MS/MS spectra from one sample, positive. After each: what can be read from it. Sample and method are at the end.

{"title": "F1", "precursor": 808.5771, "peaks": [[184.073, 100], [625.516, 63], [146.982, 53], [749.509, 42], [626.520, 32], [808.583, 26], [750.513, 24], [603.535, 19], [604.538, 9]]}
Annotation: Best ion formula, uncertain: C44H84NNaO8P+. This scan alone may not settle the call. Confidence 0.65. Elutes at 20.8 min.

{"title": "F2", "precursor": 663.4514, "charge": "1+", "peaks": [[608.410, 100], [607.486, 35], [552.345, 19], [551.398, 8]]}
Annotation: [M+H]+ of C42H63O4P, probably Tris(2,4-di-tert-butylphenyl)phosphate, CC(C)(C)c1ccc(OP(=O)(Oc2ccc(C(C)(C)C)cc2C(C)(C)C)Oc2ccc(C(C)(C)C)cc2C(C)(C)C)c(C(C)(C)C)c1. Likely class: Organic phosphoric acids and derivatives. This scan alone may not settle the call. Confidence 0.78. Elutes at 20.9 min.
Ranked candidates for C42H63O4P [M+H]+: Tris(2,4-di-tert-butylphenyl)phosphate, CC(C)(C)c1ccc(OP(=O)(Oc2ccc(C(C)(C)C)cc2C(C)(C)C)Oc2ccc(C(C)(C)C)cc2C(C)(C)C)c(C(C)(C)C)c1: 0.78; something else: 0.22

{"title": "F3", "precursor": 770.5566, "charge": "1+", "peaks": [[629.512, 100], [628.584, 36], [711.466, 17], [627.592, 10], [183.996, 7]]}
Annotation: Tentatively the lipid PA 40:5 (C43H75O8P, [M+NH4]+). The selected precursor is its M+2 isotope peak. Confidence 0.60. Elutes at 21.0 min.

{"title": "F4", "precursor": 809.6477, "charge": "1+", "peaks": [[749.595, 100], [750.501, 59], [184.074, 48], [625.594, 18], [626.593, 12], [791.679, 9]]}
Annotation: Tentatively the lipid SM 42:4;O2 (C47H89N2O6P, [M+H]+). This scan alone may not settle the call. Confidence 0.63. Elutes at 21.0 min.

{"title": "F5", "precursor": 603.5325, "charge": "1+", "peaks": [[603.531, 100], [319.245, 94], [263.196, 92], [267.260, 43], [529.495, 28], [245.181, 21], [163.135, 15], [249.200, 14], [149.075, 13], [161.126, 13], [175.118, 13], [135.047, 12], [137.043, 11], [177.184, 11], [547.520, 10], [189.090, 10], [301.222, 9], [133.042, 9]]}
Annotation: The ion is C39H71O4+. This scan alone may not settle the call. Some main peaks are unassigned, so the spectrum may be mixed. Elutes at 21.1 min.

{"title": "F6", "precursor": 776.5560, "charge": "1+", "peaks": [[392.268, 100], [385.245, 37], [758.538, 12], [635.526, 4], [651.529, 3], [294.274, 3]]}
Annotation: Best ion formula, uncertain: C45H79NO7P+. This scan alone may not settle the call. Confidence 0.70. Elutes at 21.3 min.

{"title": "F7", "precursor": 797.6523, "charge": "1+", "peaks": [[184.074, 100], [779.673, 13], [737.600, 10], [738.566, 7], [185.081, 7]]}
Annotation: Best ion formula, uncertain: C46H90N2O6P+. This scan alone may not settle the call. Elutes at 21.4 min.

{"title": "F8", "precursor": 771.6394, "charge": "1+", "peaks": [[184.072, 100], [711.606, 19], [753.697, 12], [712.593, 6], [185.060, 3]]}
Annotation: Best ion formula, uncertain: C44H88N2O6P+. This scan alone may not settle the call. Elutes at 21.4 min.

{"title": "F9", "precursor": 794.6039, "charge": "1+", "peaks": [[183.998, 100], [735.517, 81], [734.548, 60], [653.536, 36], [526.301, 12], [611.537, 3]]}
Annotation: The ion is C46H85NO7P+. This scan alone may not settle the call. Elutes at 21.5 min.

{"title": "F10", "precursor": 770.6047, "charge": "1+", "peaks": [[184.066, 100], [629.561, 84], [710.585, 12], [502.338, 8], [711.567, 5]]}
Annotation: Mass differences fit C2H4O2 to 710.585. Best ion formula, uncertain: C44H85NO7P+. Elutes at 21.8 min.

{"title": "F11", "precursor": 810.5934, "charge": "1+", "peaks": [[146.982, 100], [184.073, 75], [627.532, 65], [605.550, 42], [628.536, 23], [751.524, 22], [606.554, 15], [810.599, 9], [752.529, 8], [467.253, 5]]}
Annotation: Mass differences fit C3H9N to 751.524. Best ion formula, uncertain: C44H86NNaO8P+. This scan alone may not settle the call. Confidence 0.85. Elutes at 21.9 min.

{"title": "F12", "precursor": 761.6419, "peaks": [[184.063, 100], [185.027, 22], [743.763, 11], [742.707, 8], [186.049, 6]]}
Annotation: Best ion formula, uncertain: C43H88N2O6P+. The selected precursor is its M+2 isotope peak. Elutes at 21.9 min.

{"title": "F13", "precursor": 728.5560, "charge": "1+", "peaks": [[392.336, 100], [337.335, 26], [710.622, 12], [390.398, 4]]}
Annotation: Best ion formula, uncertain: C41H79NO7P+. This scan alone may not settle the call. Elutes at 22.0 min.

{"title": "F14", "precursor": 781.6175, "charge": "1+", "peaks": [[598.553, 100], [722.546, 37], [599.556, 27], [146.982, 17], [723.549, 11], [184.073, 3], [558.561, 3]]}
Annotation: Mass differences fit C3H9N to 722.546. Peaks explained: 722.546 C40H78NNaO6P+, 146.982 C2H5NaO4P+. C43H87N2NaO6P+; most likely C43H87N2O6P as [M+Na]+. No structure assigned. Likely class: Sphingolipids. Confidence 0.90. Elutes at 22.0 min.

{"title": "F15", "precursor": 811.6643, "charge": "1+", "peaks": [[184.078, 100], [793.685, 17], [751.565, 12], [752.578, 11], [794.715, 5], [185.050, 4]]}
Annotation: Best ion formula, uncertain: C47H92N2O6P+. Some main peaks are unassigned, so the spectrum may be mixed. Elutes at 22.0 min.

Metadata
Acquired on: LTQ Velos ETD
Sample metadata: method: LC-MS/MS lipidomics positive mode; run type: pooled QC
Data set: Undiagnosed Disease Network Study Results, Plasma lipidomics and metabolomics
